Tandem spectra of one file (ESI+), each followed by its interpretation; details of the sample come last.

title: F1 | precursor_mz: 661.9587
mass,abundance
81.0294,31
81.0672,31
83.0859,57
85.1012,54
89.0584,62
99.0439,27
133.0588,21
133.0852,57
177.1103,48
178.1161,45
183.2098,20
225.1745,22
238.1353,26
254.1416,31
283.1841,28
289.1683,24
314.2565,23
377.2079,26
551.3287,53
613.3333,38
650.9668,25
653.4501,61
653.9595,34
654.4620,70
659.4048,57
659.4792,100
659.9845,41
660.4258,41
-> By mass alone: 85.1012 C6H13+, 83.0859 C6H11+. Formula: undetermined. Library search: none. tR 488 s.

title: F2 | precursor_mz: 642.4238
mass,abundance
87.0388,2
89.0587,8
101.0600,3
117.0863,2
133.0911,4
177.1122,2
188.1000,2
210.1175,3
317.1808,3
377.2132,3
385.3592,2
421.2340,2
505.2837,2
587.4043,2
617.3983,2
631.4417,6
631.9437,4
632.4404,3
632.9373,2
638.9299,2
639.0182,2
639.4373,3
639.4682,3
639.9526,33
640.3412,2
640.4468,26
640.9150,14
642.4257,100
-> By mass alone: 101.0600 C5H9O2+, 89.0587 C4H9O2+. Often a marker: 89.0587 (polyethylene glycol unit); isomers are possible. Formula: undetermined. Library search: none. tR 489 s.

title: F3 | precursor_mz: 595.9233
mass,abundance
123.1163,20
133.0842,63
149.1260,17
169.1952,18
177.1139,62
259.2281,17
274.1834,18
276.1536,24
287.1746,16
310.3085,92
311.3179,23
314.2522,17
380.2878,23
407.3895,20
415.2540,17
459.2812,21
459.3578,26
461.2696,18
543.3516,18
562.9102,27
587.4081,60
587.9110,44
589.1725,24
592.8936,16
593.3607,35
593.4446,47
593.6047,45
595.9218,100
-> By mass alone: 169.1952 C12H25+, 123.1163 C9H15+. Formula: undetermined. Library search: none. tR 492 s.

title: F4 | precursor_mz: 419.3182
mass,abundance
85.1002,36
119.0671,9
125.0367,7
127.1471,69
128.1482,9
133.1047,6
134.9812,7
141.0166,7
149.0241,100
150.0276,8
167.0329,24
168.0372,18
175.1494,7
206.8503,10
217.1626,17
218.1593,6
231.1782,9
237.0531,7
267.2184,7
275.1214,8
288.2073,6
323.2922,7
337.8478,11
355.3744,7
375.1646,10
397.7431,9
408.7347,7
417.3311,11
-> C26H43O4+; most likely C26H42O4 as [M+H]+. No structure assigned. This scan alone may not settle the call. tR 520 s.
Peak assignments: 85.1002 = C6H13+; 127.1471 = C9H19+; 149.0241 = C8H5O3+; 167.0329 = C8H7O4+; 323.2922 = C21H39O2+ loss of C5H4O2
Possible structures for C26H42O4 [M+H]+ (probability): 0.22 Diisononyl phthalate, CC(C)CCCCCCOC(=O)c1ccccc1C(=O)OCCCCCCC(C)C; 0.03 bis(2-ethylheptyl) benzene-1,2-dicarboxylate, CCCCCC(CC)COC(=O)c1ccccc1C(=O)OCC(CC)CCCCC; 0.03 bis(3,4,4-trimethylhexyl) benzene-1,2-dicarboxylate, CCC(C)(C)C(C)CCOC(=O)c1ccccc1C(=O)OCCC(C)C(C)(C)CC; 0.03 Octyl decyl phthalate, CCCCCCCCCCOC(=O)c1ccccc1C(=O)OCCCCCCCC; 0.03 bis(4,5,5-trimethylhexyl) benzene-1,2-dicarboxylate, CC(CCCOC(=O)c1ccccc1C(=O)OCCCC(C)C(C)(C)C)C(C)(C)C; 0.66 other

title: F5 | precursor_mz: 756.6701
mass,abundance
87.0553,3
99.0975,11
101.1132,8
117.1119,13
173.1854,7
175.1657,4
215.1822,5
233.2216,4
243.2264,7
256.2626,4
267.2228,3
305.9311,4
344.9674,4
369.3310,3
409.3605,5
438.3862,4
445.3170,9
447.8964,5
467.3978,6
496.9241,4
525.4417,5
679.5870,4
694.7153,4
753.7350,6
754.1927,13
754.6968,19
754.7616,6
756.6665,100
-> By mass alone: 87.0553 C3H7N2O+. Formula: undetermined. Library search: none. tR 581 s.

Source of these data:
Organism or sample type: Homo sapiens
Instrument: maXis
Preparation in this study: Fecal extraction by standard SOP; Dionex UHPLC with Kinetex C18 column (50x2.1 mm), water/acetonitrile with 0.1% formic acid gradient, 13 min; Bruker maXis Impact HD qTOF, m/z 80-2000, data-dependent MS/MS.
This injection: material: feces
Dataset: Danone fermentation study
Accession: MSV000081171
